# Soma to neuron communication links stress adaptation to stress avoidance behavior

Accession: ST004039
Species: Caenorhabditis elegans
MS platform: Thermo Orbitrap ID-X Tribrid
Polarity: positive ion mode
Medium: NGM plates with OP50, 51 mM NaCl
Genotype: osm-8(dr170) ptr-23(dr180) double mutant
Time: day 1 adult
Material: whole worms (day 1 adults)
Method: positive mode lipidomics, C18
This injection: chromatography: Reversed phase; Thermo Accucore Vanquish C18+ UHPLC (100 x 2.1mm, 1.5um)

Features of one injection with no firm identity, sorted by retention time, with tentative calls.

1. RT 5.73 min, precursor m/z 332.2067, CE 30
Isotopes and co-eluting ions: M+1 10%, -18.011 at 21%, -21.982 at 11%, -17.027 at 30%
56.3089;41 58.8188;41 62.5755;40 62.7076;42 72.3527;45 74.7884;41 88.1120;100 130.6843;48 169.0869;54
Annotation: Ion formula probably C16H30NO6+. This scan alone may not settle the call. Much of the strong signal is not assigned to this ion.

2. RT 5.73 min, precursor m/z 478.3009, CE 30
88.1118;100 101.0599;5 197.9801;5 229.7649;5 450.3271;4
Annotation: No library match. Formula candidates: C23H44NO9+, score 0.70. Small ions: 88.1118 C5H14N+. The spectrum may be mixed.

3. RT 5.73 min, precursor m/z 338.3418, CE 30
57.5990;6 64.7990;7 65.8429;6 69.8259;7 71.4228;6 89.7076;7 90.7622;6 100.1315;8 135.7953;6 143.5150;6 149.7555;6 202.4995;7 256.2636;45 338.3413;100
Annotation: Ion formula C22H44NO+; adduct and structure open. This scan alone may not settle the call. The spectrum may be mixed.

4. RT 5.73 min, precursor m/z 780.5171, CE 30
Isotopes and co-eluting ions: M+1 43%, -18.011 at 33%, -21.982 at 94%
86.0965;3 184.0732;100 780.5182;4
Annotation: Ion formula probably C41H76NNaO9P+. This ion alone may not settle the call.

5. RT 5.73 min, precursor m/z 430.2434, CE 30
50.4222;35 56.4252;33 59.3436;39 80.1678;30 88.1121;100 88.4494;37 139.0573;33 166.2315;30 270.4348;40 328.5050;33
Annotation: Ion formula probably C21H36NO8+. This ion alone may not settle the call. Much of the strong signal is not assigned to this ion. The spectrum may be mixed.

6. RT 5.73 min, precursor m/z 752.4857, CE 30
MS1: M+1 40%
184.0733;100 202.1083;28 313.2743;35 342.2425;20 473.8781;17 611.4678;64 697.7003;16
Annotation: Ion formula probably C41H71NO9P+. This ion alone may not settle the call.
Assigned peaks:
  611.4678 C35H66NO5P+•
  342.2425 C22H32NO2+
  184.0733 C5H15NO4P+

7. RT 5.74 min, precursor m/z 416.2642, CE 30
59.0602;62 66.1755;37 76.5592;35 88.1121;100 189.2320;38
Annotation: Ion formula probably C21H38NO7+. This ion alone may not settle the call. Much of the strong signal is not assigned to this ion. The spectrum may be mixed.

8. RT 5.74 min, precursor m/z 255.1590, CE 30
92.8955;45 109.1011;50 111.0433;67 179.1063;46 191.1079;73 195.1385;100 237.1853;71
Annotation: Ion formula probably C14H23O4+. This scan alone may not settle the call. The spectrum may be mixed.
Assigned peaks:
  195.1385 C12H19O2+ (loss of C2H4O2)
  179.1063 C11H15O2+ (loss of C3H8O2)
  111.0433 C6H7O2+
  109.1011 C8H13+

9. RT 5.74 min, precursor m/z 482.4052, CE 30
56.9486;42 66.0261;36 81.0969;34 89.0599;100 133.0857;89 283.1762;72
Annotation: Likely formula C25H52O7 ([M+NH4]+, ion C25H56NO7+). Class: Organooxygen compounds. This scan alone may not settle the call. The spectrum may be mixed.
Structure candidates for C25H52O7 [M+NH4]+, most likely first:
  0.25 CCCCCCCCCCCCCOCCOCCOCCOCCOCCOCCO
  0.05 CCCCCCCCCCCC(C)OCCOCCOCCOCCOCCOCCO (in silico)
  0.70 not listed

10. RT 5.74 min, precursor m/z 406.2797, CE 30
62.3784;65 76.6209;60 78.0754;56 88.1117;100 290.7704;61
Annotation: Ion formula probably C20H40NO7+. This scan alone may not settle the call. Much of the strong signal is not assigned to this ion. The spectrum may be mixed.

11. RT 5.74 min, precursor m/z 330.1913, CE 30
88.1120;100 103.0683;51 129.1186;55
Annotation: Ion formula probably C16H28NO6+. Much of the strong signal is not assigned to this ion. The spectrum may be mixed.

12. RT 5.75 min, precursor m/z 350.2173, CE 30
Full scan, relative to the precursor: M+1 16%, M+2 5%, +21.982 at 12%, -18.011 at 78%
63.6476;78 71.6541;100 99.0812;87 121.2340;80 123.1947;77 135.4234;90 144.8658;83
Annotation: Ion formula probably C16H32NO7+. This ion alone may not settle the call. Much of the strong signal is not assigned to this ion.

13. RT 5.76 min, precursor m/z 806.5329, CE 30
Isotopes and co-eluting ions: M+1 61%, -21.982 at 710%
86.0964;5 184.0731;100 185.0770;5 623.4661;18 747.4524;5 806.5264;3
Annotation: Ion formula probably C45H77NO9P+.
Assigned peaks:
  806.5264 C45H77NO9P+ (precursor)
  623.4661 C40H63O5+
  184.0731 C5H15NO4P+
  86.0964 C5H12N+

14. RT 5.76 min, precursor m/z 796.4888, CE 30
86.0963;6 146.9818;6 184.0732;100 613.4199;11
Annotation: Ion formula probably C44H72NNaO8P+. Class: Glycerophospholipids. The spectrum may be mixed.
Assigned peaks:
  146.9818 C2H5NaO4P+
  86.0963 C5H12N+

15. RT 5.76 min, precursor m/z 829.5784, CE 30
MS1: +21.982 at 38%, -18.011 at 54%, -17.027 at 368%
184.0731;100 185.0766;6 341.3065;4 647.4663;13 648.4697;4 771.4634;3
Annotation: Ion formula probably C45H83NO10P+. The selected precursor is its M+1 isotope peak.

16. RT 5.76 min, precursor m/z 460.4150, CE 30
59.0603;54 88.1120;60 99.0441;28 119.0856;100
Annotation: Ion formula probably C30H54NO2+. This scan alone may not settle the call. The spectrum may be mixed.
Assigned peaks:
  119.0856 C9H11+
  99.0441 C5H7O2+
  88.1120 C5H14N+

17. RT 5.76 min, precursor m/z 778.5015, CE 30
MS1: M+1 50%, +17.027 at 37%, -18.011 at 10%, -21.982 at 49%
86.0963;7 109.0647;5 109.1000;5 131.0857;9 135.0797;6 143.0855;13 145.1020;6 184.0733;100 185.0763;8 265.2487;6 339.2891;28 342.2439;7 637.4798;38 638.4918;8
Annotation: Ion formula probably C43H73NO9P+. Class: Glycerophospholipids.
Assigned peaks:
  339.2891 C21H39O3+
  184.0733 C5H15NO4P+
  143.0855 C11H11+
  135.0797 C9H11O+
  131.0857 C10H11+
  109.1000 C8H13+
  109.0647 C7H9O+
  86.0963 C5H12N+

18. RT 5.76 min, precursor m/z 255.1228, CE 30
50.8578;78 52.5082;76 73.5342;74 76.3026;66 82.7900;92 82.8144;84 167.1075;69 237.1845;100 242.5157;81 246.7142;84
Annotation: Ion formula probably C13H19O5+. This scan alone may not settle the call. Much of the strong signal is not assigned to this ion. The spectrum may be mixed.

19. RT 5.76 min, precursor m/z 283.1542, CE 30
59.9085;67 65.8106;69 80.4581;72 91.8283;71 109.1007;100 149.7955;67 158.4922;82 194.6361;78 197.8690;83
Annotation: Ion formula C15H23O5+; adduct and structure open. May be an in-source fragment. Much of the strong signal is not assigned to this ion. The spectrum may be mixed.

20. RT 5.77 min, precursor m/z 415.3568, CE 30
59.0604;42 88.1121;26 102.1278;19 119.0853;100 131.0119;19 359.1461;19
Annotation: Ion formula probably C28H47O2+. This scan alone may not settle the call. The spectrum may be mixed.

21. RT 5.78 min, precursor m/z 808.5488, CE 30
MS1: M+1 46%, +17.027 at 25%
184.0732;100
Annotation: Ion formula probably C45H79NO9P+.
Assigned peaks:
  184.0732 C5H15NO4P+

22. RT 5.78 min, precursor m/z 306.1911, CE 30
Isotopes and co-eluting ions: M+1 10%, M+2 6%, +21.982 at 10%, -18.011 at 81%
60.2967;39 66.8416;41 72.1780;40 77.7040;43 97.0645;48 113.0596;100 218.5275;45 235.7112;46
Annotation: Ion formula probably C14H28NO6+. This scan alone may not settle the call. Much of the strong signal is not assigned to this ion.

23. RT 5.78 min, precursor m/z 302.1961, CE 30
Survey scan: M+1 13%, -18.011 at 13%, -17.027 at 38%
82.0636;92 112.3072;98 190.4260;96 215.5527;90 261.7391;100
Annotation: Ion formula probably C15H28NO5+. This scan alone may not settle the call. Much of the strong signal is not assigned to this ion.

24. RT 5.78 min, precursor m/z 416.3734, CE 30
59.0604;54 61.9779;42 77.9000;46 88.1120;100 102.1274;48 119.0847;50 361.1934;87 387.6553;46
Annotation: Ion formula probably C24H50NO4+. Much of the strong signal is not assigned to this ion. The spectrum may be mixed.

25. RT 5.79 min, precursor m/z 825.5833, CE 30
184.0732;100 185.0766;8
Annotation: Probably PC 38:5;O, C46H82NO9P, as [M+H]+. The selected precursor is its M+1 isotope peak. The spectrum may be mixed.

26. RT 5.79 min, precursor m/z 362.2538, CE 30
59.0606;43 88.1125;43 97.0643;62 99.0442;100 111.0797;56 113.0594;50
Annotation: Ion formula probably C18H36NO6+. The spectrum may be mixed.
Assigned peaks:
  113.0594 C6H9O2+
  111.0797 C7H11O+
  99.0442 C5H7O2+
  97.0643 C6H9O+
  88.1125 C5H14N+

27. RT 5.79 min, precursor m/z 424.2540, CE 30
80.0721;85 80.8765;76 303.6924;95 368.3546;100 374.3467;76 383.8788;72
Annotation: Ion formula probably C19H38NO9+. This ion alone may not settle the call. Much of the strong signal is not assigned to this ion. The spectrum may be mixed.

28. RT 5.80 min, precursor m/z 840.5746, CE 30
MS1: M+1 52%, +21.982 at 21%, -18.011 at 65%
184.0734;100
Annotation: Ion formula probably C46H83NO10P+. Class: Glycerophospholipids.
Assigned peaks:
  184.0734 C5H15NO4P+
Structure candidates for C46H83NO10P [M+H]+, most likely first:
  0.04 CCCCCC=CCC1OC1CCCCCCCC(=O)OC(COC(=O)CCCCCCCCCCc1oc(CCC)c(C)c1C)COP(=O)(O)OCC[N+](C)(C)C
  0.04 CCCCCC=CCC1OC1CCCCCCCC(=O)OC(COC(=O)CCCCCCCCc1oc(CCCCC)c(C)c1C)COP(=O)(O)OCC[N+](C)(C)C
  0.04 CCCCCC=CCC1OC1CCCCCCCC(=O)OCC(COP(=O)(O)OCC[N+](C)(C)C)OC(=O)CCCCCCCCCCc1oc(CCC)c(C)c1C
  0.03 CCCCCC1OC1CC=CCCCCCCCC(=O)OCC(COP(=O)(O)OCC[N+](C)(C)C)OC(=O)CCCCCCCCCCc1oc(CCC)c(C)c1C
  0.85 not listed

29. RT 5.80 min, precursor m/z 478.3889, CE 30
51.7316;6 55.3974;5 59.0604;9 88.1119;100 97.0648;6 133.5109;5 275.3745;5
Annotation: Ion formula probably C29H52NO4+. The spectrum may be mixed.
Assigned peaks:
  97.0648 C6H9O+
  88.1119 C5H14N+
